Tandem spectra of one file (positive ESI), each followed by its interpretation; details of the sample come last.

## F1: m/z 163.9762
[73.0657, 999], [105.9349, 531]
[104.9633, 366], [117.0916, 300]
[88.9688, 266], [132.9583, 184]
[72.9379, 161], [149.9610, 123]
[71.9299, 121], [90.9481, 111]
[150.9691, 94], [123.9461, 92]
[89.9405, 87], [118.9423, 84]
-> Reads as inorganic or metal-containing ion. Observed at 544 s. Collision energy 30.

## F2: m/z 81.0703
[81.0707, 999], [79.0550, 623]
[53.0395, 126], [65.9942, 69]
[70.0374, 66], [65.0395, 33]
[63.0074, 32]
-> Mass differences fit C2H4 to 53.0395. Small ions: 79.0550 C6H7+. Observed at 549 s. Collision energy 30.

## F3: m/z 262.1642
[100.1121, 999] C6H14N+ (loss of C6H10O5), [58.0660, 799] C3H8N+
[174.9009, 648], [169.0871, 589] C9H13O3+ (loss of C3H11NO2)
[97.0654, 542] C6H9O+ (loss of C6H15NO4), [69.9180, 525]
[121.1011, 525] C9H13+ (loss of C3H11NO5), [104.8870, 513]
[85.0661, 488] C5H9O+ (loss of C7H15NO4)
-> Best ion formula, uncertain: C12H24NO5+. Observed at 540 s. Collision energy 30.

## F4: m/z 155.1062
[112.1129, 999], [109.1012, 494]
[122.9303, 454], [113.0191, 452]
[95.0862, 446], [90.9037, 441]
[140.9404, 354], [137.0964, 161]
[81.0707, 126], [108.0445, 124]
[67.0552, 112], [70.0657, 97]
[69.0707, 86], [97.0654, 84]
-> Likely formula C9H14O2 ([M+H]+, ion C9H15O2+). Some main peaks are unassigned, so the spectrum may be mixed. Observed at 550 s. Collision energy 30.

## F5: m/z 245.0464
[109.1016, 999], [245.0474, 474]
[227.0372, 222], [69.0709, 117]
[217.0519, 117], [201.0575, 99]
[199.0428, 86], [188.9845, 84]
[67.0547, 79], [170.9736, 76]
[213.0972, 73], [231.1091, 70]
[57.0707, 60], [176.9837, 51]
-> Mass differences fit H2O to 227.0372, CO to 217.0519. Small ions: 109.1016 C8H13+, 67.0547 C5H7+. Observed at 549 s. Collision energy 30.

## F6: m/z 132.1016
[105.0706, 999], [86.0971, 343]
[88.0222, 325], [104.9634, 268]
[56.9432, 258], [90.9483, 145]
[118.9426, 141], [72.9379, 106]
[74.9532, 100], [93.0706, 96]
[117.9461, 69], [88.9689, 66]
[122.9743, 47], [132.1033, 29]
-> Ion formula C6H14NO2+; adduct and structure open. Some main peaks are unassigned, so the spectrum may be mixed. Observed at 553 s. Collision energy 30.

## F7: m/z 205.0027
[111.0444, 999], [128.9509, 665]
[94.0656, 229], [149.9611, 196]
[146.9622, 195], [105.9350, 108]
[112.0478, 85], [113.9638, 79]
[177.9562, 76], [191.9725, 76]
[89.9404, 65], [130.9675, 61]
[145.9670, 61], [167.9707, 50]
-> Reads as inorganic or metal-containing ion. Observed at 547 s. Collision energy 30.

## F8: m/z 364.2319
[152.0567, 999] C4H10NO5+, [115.0753, 539] C6H11O2+
[101.0603, 443] C5H9O2+, [58.0660, 362] C3H8N+
[97.0654, 355] C6H9O+, [123.0804, 319] C8H11O+
[111.0444, 242] C6H7O2+, [125.0595, 225] C7H9O2+
[129.9582, 223]
-> Best ion formula, uncertain: C17H34NO7+. Another ion of the same compound would help confirm this. Observed at 541 s. Collision energy 30.

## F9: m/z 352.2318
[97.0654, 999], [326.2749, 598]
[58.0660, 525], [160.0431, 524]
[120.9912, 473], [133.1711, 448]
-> Best ion formula, uncertain: C16H34NO7+. This scan alone may not settle the call. Observed at 541 s. Collision energy 30.

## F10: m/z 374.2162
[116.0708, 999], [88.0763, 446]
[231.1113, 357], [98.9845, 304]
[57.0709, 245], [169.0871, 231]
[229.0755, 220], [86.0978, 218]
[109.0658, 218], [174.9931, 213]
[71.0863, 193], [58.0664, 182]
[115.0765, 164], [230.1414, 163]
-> Small ions: 116.0708 C5H10NO2+, 88.0763 C4H10NO+. Observed at 552 s. Collision energy 30.

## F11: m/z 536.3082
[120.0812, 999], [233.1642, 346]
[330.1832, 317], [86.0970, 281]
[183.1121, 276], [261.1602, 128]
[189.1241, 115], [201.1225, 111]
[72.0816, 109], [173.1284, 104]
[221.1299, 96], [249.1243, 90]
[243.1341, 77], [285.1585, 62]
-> Small ions: 120.0812 C8H10N+, 86.0970 C5H12N+. Commonly read as 120.0812 (phenylalanine immonium), 86.0970 (leucine or isoleucine immonium), though other structures fit. Observed at 549 s. Collision energy 30.

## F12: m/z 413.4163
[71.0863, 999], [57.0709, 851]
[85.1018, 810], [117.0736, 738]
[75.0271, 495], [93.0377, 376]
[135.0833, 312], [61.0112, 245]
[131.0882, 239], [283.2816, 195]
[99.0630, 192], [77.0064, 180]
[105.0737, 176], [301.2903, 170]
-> Small ions: 85.1018 C6H13+, 71.0863 C5H11+. Observed at 541 s. Collision energy 30.

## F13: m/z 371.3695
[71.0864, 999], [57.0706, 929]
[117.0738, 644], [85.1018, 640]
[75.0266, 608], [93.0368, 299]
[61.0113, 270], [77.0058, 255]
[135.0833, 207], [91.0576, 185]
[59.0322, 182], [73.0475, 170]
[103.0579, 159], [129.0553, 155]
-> Small ions: 129.0553 C6H9O3+, 85.1018 C6H13+. Observed at 550 s. Collision energy 30.

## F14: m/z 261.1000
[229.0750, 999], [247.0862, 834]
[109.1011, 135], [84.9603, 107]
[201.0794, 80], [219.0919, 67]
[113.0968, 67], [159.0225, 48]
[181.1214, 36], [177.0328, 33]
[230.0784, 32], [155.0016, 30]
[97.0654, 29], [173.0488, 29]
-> Mass differences fit CH4O to 229.0750. Small ions: 113.0968 C7H13O+, 109.1011 C8H13+. Observed at 550 s. Collision energy 30.

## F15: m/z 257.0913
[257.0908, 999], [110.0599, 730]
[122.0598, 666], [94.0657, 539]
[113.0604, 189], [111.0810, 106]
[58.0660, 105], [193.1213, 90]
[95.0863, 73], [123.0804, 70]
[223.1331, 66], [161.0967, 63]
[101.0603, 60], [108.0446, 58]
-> Small ions: 113.0604 C6H9O2+, 111.0810 C7H11O+, 108.0446 C6H6NO+, 101.0603 C5H9O2+, 95.0863 C7H11+, 94.0657 C6H8N+. Observed at 548 s. Collision energy 30.

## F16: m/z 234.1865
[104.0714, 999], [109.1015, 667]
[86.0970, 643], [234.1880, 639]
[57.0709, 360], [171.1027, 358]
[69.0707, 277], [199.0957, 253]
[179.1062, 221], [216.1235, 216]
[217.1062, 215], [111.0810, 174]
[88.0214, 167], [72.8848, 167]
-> Small ions: 111.0810 C7H11O+, 109.1015 C8H13+, 86.0970 C5H12N+. Commonly read as 86.0970 (leucine or isoleucine immonium), though other structures fit. Observed at 547 s. Collision energy 30.

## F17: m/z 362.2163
[115.0753, 999] C6H11O2+, [99.0443, 598] C5H7O2+
[169.0871, 513] C9H13O3+ (loss of C8H19NO4), [97.0654, 430] C6H9O+
[88.0763, 356], [101.0603, 353] C5H9O2+
[211.2241, 315], [356.0126, 272]
[351.7007, 271], [221.8489, 270]
-> Best ion formula, uncertain: C17H32NO7+. Observed at 549 s. Collision energy 30.

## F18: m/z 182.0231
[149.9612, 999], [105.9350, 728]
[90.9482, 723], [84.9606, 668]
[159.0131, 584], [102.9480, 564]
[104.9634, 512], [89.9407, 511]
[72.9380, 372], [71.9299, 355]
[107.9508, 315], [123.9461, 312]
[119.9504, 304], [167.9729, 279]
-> Reads as inorganic or metal-containing ion. Observed at 546 s. Collision energy 30.

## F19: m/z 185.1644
[185.1644, 999] C10H21N2O+ (precursor), [73.0403, 996] C2H5N2O+ (loss of C8H16)
[114.9560, 140], [117.9802, 126]
[61.0406, 85], [115.9644, 79]
[119.9502, 68], [89.9406, 64]
[69.0708, 59] C5H9+ (loss of C5H12N2O), [83.0863, 53] C6H11+ (loss of C4H10N2O)
[143.9586, 52], [161.9691, 51]
[90.9481, 51], [132.9672, 51]
-> Best ion formula, uncertain: C10H21N2O+. Observed at 541 s. Collision energy 30.

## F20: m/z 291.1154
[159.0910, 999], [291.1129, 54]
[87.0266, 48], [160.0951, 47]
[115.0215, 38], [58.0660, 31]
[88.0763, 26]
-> Best ion formula, uncertain: C15H19N2O2S+. Another ion of the same compound would help confirm this. Observed at 545 s. Collision energy 30.

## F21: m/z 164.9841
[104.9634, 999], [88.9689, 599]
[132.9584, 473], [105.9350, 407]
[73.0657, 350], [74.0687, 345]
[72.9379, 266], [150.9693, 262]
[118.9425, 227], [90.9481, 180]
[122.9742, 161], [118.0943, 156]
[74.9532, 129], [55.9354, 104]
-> Reads as inorganic or metal-containing ion. Observed at 541 s. Collision energy 30.

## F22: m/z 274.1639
[239.1283, 999] C13H19O4+ (loss of H2O + NH3), [179.1062, 966]
[113.0603, 699] C6H9O2+ (loss of C7H15NO3), [193.1214, 667]
[111.0444, 598] C6H7O2+ (loss of C7H17NO3), [57.0705, 595] C4H9+
[221.1174, 595] C13H17O3+ (loss of 2 H2O + NH3), [101.0603, 567] C5H9O2+ (loss of C8H15NO3)
[211.1339, 457] C12H19O3+ (loss of CH5NO2), [123.0804, 443] C8H11O+ (loss of C5H13NO4)
[207.1015, 422] C12H15O3+ (loss of CH9NO2), [257.1377, 413]
[88.0763, 378], [109.0647, 369] C7H9O+ (loss of C6H15NO4)
-> Ion formula C13H24NO5+; adduct and structure open. This scan alone may not settle the call. Observed at 541 s. Collision energy 30.

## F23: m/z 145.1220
[109.1014, 999] C8H13+ (loss of 2 H2O), [84.9605, 777]
[69.0707, 447] C5H9+ (loss of C3H8O2), [102.0807, 436]
[57.0345, 395] C3H5O+ (loss of C5H12O)
-> Likely formula C8H16O2 ([M+H]+, ion C8H17O2+). Observed at 547 s. Collision energy 30.
Structure candidates for C8H16O2 [M+H]+, most likely first: 3-(2-hydroxypropan-2-yl)-1-methylcyclobutan-1-ol, CC1(O)CC(C(C)(C)O)C1 (0.14) | 1,2-dimethylcyclohexane-1,3-diol, CC1C(O)CCCC1(C)O (0.08) | 3,3-dimethylcyclohexane-1,2-diol, CC1(C)CCCC(O)C1O (0.05) | not listed (0.73)

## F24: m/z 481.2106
[84.0813, 999] C5H10N+, [147.1127, 862] C6H15N2O2+
[322.1778, 503] C16H24N3O4+ (loss of C6H9NO2S), [130.0861, 447] C6H12NO2+
[160.0426, 275] C6H10NO2S+, [217.0631, 166]
[141.1021, 154] C7H13N2O+, [204.1341, 147] C8H18N3O3+
[335.1077, 126] C16H19N2O4S+ (loss of C6H14N2O2), [176.0717, 94] C10H10NO2+
[220.0423, 56], [304.1627, 56]
[323.1780, 52], [148.1163, 40]
-> Tentatively penicilloyl polylysine, CC1(C)SC(C(NC(=O)Cc2ccccc2)C(=O)NCCCCC(N)C(=O)O)NC1C(=O)O or a related isomer (C22H32N4O6S, [M+H]+). Likely class: Carboxylic acids and derivatives. Observed at 541 s. Collision energy 30.
Structure candidates for C22H32N4O6S [M+H]+, most likely first: penicilloyl polylysine, CC1(C)SC(C(NC(=O)Cc2ccccc2)C(=O)NCCCCC(N)C(=O)O)NC1C(=O)O (0.35) | not listed (0.65)

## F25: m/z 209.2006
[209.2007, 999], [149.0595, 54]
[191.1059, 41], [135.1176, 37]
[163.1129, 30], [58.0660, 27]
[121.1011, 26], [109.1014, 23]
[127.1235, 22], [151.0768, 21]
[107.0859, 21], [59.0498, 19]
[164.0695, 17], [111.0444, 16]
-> Best ion formula, uncertain: C13H25N2+. This spectrum alone may not be enough to confirm it. Observed at 552 s. Collision energy 30.

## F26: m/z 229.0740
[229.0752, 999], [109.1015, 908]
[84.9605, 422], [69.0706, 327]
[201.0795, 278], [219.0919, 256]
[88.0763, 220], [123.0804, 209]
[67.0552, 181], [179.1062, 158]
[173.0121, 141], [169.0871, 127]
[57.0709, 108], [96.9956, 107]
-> Mass differences fit CO to 201.0795, C4H8 to 173.0121. Small ions: 109.1015 C8H13+, 88.0763 C4H10NO+. Observed at 551 s. Collision energy 30.

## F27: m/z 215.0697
[121.0291, 999] C7H5O2+ (loss of C6H6O), [215.0696, 921] C13H11O3+ (precursor)
[141.0009, 364], [158.0267, 218]
[109.1014, 73], [53.0395, 59] C4H5+ (loss of C9H6O3)
[198.1473, 52], [57.0710, 48]
[69.0708, 46], [95.0494, 42] C6H7O+ (loss of C7H4O2)
[142.0035, 41], [122.0316, 40]
[171.1494, 35], [179.1062, 33]
-> Likely formula C13H10O3 ([M+H]+, ion C13H11O3+). Observed at 547 s. Collision energy 30.
Structure candidates for C13H10O3 [M+H]+, most likely first: Phenyl salicylate, O=C(Oc1ccccc1)c1ccccc1O (0.36) | 4,4'-Dihydroxybenzophenone, O=C(c1ccc(O)cc1)c1ccc(O)cc1 (0.13) | 2,2'-Dihydroxybenzophenone, O=C(c1ccccc1O)c1ccccc1O (0.05) | 2,4'-Dihydroxybenzophenone, O=C(c1ccc(O)cc1)c1ccccc1O (0.05) | not listed (0.41)

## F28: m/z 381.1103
[160.0432, 999] C6H10NO2S+, [263.0693, 664]
[217.0636, 502], [174.0589, 415] C7H12NO2S+
[245.0585, 354], [189.0699, 315]
[91.0546, 241] C7H7+, [354.8369, 220]
[307.1122, 173] C15H19N2O3S+ (loss of C2H2O3), [218.0468, 156]
[128.0529, 149] C6H10NS+, [340.8186, 135]
[199.0530, 127], [200.0369, 126]
-> Likely formula C17H20N2O6S ([M+H]+, ion C17H21N2O6S+). Likely class: Carboxylic acids and derivatives. Observed at 549 s. Collision energy 30.
Structure candidates for C17H20N2O6S [M+H]+, most likely first: CC1(C)SC(C(NC(=O)Cc2ccccc2)C(=O)O)N(C=O)C1C(=O)O (0.43) | not listed (0.57)

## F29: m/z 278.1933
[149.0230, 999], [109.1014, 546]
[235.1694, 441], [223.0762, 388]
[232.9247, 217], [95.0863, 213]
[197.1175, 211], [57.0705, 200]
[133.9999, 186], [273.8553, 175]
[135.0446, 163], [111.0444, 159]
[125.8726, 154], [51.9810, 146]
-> Small ions: 109.1014 C8H13+, 95.0863 C7H11+, 57.0705 C4H9+. Observed at 548 s. Collision energy 30.

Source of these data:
Source: Homo sapiens
Acquired on: Agilent 6545 QTOF
Sample: genotype: control (empty vector); extract: 80% methanol; strain: MDA-MB-231; material: breast cancer cells; chromatography: Reversed phase; Agilent InfityLab Poroshell 120 SB-C18 (100 x 2.1mm, 2.7um)
Dataset: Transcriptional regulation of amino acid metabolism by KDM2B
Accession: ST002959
